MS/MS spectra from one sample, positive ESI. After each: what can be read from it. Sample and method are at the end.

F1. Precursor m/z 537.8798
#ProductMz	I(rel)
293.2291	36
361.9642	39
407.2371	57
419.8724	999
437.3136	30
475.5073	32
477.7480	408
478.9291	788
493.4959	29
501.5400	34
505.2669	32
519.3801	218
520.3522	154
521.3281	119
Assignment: Reads as inorganic or metal-containing ion. This scan alone may not settle the call. It comes off at 622 s.

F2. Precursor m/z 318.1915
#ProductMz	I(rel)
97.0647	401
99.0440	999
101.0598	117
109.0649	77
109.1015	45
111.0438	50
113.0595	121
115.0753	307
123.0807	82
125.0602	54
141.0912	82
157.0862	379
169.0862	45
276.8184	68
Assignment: Likely formula C15H24O6 ([M+NH4]+, ion C15H28NO6+). It comes off at 622 s.
Structure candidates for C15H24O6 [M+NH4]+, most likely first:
  CC=COC1C(C2COC(C)(C)O2)OC2OC(C)(C)OC21 (0.11)
  other (0.89)
Peak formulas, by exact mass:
  m/z 169.0862 C9H13O3+
  m/z 157.0862 C8H13O3+
  m/z 141.0912 C8H13O2+
  m/z 125.0602 C7H9O2+
  m/z 123.0807 C8H11O+
  m/z 115.0753 C6H11O2+
  m/z 113.0595 C6H9O2+
  m/z 111.0438 C6H7O2+
  m/z 109.1015 C8H13+
  m/z 109.0649 C7H9O+
  m/z 101.0598 C5H9O2+
  m/z 99.0440 C5H7O2+
  m/z 97.0647 C6H9O+

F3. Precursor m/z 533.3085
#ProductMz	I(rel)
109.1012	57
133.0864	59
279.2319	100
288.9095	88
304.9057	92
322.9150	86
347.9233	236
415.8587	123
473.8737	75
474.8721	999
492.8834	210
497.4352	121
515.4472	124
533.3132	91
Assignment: Small ions: 133.0864 C6H13O3+, 109.1012 C8H13+. No confident formula. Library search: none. It comes off at 624 s.

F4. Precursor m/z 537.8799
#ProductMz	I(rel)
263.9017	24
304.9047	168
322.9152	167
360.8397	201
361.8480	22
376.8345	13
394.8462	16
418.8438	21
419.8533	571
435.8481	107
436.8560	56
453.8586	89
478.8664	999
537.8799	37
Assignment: Reads as inorganic or metal-containing ion. It comes off at 628 s.

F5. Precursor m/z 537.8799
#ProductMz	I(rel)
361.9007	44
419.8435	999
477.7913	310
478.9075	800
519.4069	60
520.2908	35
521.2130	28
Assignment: Reads as inorganic or metal-containing ion. It comes off at 629 s.

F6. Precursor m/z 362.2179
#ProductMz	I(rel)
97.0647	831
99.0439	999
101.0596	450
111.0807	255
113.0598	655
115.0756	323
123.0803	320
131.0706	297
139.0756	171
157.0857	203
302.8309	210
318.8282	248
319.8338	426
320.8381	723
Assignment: Best ion formula, uncertain: C17H32NO7+. This scan alone may not settle the call. It comes off at 629 s.
Peak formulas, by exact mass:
  m/z 157.0857 C8H13O3+
  m/z 139.0756 C8H11O2+
  m/z 131.0706 C6H11O3+
  m/z 123.0803 C8H11O+
  m/z 115.0756 C6H11O2+
  m/z 113.0598 C6H9O2+
  m/z 111.0807 C7H11O+
  m/z 101.0596 C5H9O2+
  m/z 99.0439 C5H7O2+
  m/z 97.0647 C6H9O+

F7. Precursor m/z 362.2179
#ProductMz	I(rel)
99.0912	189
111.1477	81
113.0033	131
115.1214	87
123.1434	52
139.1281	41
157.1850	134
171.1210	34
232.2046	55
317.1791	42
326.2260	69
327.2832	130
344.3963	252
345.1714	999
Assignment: Composition C17H32NO7+; not identified further. This scan alone may not settle the call. It comes off at 629 s.

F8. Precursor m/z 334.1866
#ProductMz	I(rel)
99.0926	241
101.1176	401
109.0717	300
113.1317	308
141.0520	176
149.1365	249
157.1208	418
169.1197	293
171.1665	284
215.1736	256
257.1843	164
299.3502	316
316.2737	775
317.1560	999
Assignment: No confident formula. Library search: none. It comes off at 630 s.

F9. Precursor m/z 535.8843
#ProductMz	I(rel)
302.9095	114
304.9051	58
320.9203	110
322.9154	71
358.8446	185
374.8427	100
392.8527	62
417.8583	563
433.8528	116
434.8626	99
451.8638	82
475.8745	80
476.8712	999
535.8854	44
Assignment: Reads as inorganic or metal-containing ion. It comes off at 632 s.

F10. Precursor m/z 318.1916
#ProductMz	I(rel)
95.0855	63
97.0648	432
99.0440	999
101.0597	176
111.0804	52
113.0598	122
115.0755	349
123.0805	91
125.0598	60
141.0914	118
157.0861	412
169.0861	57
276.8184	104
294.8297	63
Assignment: Likely formula C15H24O6 ([M+NH4]+, ion C15H28NO6+). It comes off at 635 s.
Structure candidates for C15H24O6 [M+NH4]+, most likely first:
  CC=COC1C(C2COC(C)(C)O2)OC2OC(C)(C)OC21 (0.11)
  other (0.89)
Peak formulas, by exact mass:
  m/z 169.0861 C9H13O3+
  m/z 157.0861 C8H13O3+
  m/z 141.0914 C8H13O2+
  m/z 125.0598 C7H9O2+
  m/z 123.0805 C8H11O+
  m/z 115.0755 C6H11O2+
  m/z 113.0598 C6H9O2+
  m/z 111.0804 C7H11O+
  m/z 101.0597 C5H9O2+
  m/z 99.0440 C5H7O2+
  m/z 97.0648 C6H9O+
  m/z 95.0855 C7H11+

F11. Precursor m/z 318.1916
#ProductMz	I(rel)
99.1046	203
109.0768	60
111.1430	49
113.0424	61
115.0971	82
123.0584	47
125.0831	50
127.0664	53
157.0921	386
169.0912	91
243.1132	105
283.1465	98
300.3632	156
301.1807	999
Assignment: Composition C15H28NO6+; not identified further. This scan alone may not settle the call. Some main peaks are unassigned, so the spectrum may be mixed. It comes off at 636 s.

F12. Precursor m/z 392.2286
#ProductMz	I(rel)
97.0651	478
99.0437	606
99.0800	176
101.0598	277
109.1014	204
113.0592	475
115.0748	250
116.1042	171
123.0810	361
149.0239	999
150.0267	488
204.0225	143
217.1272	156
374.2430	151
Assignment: Best ion formula, uncertain: C18H34NO8+. This scan alone may not settle the call. It comes off at 636 s.
Peak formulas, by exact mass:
  m/z 149.0239 C8H5O3+
  m/z 123.0810 C8H11O+
  m/z 115.0748 C6H11O2+
  m/z 113.0592 C6H9O2+
  m/z 109.1014 C8H13+
  m/z 101.0598 C5H9O2+
  m/z 99.0800 C6H11O+
  m/z 99.0437 C5H7O2+
  m/z 97.0651 C6H9O+

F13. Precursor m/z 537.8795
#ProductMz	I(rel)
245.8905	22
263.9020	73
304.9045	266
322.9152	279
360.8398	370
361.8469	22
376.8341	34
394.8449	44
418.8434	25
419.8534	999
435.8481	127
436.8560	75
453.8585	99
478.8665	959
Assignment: Reads as inorganic or metal-containing ion. It comes off at 639 s.

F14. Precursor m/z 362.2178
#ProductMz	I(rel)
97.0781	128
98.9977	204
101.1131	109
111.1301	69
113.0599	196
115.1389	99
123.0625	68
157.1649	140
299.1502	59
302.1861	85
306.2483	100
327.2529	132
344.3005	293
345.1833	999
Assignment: Composition C17H32NO7+; not identified further. This scan alone may not settle the call. It comes off at 641 s.

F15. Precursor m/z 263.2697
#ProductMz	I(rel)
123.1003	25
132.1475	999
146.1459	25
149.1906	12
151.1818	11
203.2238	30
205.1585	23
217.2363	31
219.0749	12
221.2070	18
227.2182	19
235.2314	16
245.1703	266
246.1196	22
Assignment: Best ion formula, uncertain: C14H35N2O2+. This scan alone may not settle the call. Some main peaks are unassigned, so the spectrum may be mixed. It comes off at 645 s.

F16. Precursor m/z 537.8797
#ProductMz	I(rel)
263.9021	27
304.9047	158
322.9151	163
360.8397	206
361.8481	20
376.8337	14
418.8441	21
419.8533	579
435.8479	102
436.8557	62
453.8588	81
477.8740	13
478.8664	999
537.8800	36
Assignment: Reads as inorganic or metal-containing ion. It comes off at 649 s.

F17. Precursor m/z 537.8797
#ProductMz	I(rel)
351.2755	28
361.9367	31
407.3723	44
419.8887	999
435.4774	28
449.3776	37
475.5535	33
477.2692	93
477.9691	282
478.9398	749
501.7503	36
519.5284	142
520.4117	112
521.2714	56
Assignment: Reads as inorganic or metal-containing ion. This scan alone may not settle the call. It comes off at 649 s.

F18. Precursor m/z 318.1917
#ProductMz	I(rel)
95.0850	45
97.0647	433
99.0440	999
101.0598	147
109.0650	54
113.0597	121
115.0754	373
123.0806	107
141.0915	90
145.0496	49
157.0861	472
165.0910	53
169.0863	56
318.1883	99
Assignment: Likely formula C15H24O6 ([M+NH4]+, ion C15H28NO6+). It comes off at 653 s.
Structure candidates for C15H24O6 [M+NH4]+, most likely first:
  CC=COC1C(C2COC(C)(C)O2)OC2OC(C)(C)OC21 (0.11)
  other (0.89)
Peak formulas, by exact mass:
  m/z 318.1883 C15H28NO6+ precursor
  m/z 169.0863 C9H13O3+
  m/z 165.0910 C10H13O2+
  m/z 157.0861 C8H13O3+
  m/z 145.0496 C6H9O4+
  m/z 141.0915 C8H13O2+
  m/z 123.0806 C8H11O+
  m/z 115.0754 C6H11O2+
  m/z 113.0597 C6H9O2+
  m/z 109.0650 C7H9O+
  m/z 101.0598 C5H9O2+
  m/z 99.0440 C5H7O2+
  m/z 97.0647 C6H9O+
  m/z 95.0850 C7H11+

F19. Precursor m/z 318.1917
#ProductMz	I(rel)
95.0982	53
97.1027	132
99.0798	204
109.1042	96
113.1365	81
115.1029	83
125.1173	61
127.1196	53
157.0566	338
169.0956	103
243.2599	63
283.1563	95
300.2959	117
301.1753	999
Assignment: Composition C15H28NO6+; not identified further. This scan alone may not settle the call. It comes off at 653 s.

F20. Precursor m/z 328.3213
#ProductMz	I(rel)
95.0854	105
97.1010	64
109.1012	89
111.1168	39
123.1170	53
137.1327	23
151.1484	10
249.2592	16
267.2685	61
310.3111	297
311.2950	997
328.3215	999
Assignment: [M+H]+ of C20H41NO2; probably NAE 18:0, CCCCCCCCCCCCCCCCCC(=O)NCCO or a near isomer. It comes off at 656 s.
Structure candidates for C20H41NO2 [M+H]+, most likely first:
  NAE 18:0, CCCCCCCCCCCCCCCCCC(=O)NCCO (0.70)
  other (0.30)
Peak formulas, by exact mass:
  m/z 328.3215 C20H42NO2+ precursor
  m/z 311.2950 C20H39O2+ (loss of NH3)
  m/z 310.3111 C20H40NO+ (loss of H2O)
  m/z 267.2685 C18H35O+ (loss of C2H7NO)
  m/z 123.1170 C9H15+
  m/z 109.1012 C8H13+
  m/z 97.1010 C7H13+
  m/z 95.0854 C7H11+

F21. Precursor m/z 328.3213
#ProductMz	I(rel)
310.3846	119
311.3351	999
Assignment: Best ion formula, uncertain: C20H42NO2+. Some main peaks are unassigned, so the spectrum may be mixed. It comes off at 657 s.

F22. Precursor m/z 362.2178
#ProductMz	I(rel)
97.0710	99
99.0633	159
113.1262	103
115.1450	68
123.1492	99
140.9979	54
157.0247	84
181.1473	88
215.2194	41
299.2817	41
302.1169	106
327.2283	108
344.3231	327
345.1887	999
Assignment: Composition C17H32NO7+; not identified further. This scan alone may not settle the call. It comes off at 658 s.

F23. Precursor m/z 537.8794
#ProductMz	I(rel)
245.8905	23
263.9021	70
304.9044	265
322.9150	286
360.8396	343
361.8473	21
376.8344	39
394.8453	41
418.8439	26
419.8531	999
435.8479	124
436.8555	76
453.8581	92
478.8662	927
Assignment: Reads as inorganic or metal-containing ion. It comes off at 660 s.

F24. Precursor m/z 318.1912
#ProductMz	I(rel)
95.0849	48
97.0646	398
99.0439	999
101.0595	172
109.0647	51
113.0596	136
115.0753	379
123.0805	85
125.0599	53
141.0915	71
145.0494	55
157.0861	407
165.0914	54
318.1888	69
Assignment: Likely formula C15H24O6 ([M+NH4]+, ion C15H28NO6+). It comes off at 663 s.
Structure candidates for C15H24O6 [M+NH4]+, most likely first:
  CC=COC1C(C2COC(C)(C)O2)OC2OC(C)(C)OC21 (0.11)
  other (0.89)
Peak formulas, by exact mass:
  m/z 318.1888 C15H28NO6+ precursor
  m/z 165.0914 C10H13O2+
  m/z 157.0861 C8H13O3+
  m/z 145.0494 C6H9O4+
  m/z 141.0915 C8H13O2+
  m/z 125.0599 C7H9O2+
  m/z 123.0805 C8H11O+
  m/z 115.0753 C6H11O2+
  m/z 113.0596 C6H9O2+
  m/z 109.0647 C7H9O+
  m/z 101.0595 C5H9O2+
  m/z 99.0439 C5H7O2+
  m/z 97.0646 C6H9O+
  m/z 95.0849 C7H11+

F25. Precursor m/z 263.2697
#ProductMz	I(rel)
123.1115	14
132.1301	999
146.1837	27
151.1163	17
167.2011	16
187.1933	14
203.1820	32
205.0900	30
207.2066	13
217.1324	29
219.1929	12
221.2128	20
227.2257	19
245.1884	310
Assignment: Best ion formula, uncertain: C14H35N2O2+. This scan alone may not settle the call. Some main peaks are unassigned, so the spectrum may be mixed. It comes off at 666 s.

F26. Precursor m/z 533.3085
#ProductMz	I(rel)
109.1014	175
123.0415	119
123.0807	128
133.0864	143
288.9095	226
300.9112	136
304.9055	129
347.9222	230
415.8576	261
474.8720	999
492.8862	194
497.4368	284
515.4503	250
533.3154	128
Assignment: Best ion formula, uncertain: C28H46NaO8+. This scan alone may not settle the call. It comes off at 666 s.

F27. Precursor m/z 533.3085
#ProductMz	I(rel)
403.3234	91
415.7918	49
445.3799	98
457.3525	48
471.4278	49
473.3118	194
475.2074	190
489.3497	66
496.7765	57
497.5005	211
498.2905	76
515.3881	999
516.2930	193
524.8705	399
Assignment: Best ion formula, uncertain: C28H46NaO8+. This scan alone may not settle the call. It comes off at 667 s.

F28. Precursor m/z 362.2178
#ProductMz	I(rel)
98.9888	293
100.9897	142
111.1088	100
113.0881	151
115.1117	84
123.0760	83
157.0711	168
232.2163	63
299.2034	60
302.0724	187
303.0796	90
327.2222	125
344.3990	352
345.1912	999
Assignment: Composition C17H32NO7+; not identified further. This scan alone may not settle the call. It comes off at 669 s.

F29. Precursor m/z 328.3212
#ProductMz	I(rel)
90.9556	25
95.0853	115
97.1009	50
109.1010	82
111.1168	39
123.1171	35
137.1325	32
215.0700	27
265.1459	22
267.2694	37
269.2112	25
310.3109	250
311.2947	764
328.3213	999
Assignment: [M+H]+ of C20H41NO2; probably NAE 18:0, CCCCCCCCCCCCCCCCCC(=O)NCCO or a near isomer. It comes off at 670 s.
Structure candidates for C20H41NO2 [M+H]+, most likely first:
  NAE 18:0, CCCCCCCCCCCCCCCCCC(=O)NCCO (0.70)
  other (0.30)
Peak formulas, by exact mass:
  m/z 328.3213 C20H42NO2+ precursor
  m/z 311.2947 C20H39O2+ (loss of NH3)
  m/z 310.3109 C20H40NO+ (loss of H2O)
  m/z 267.2694 C18H35O+ (loss of C2H7NO)
  m/z 137.1325 C10H17+
  m/z 123.1171 C9H15+
  m/z 111.1168 C8H15+
  m/z 109.1010 C8H13+
  m/z 97.1009 C7H13+
  m/z 95.0853 C7H11+

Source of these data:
Source: Homo sapiens
Instrument: LTQ Velos ETD
Study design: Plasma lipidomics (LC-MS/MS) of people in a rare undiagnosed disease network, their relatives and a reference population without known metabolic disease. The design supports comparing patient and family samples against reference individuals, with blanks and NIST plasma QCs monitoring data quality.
Method: LC-MS/MS lipidomics positive mode
Clinical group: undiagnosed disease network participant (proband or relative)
Material: blood plasma
Project: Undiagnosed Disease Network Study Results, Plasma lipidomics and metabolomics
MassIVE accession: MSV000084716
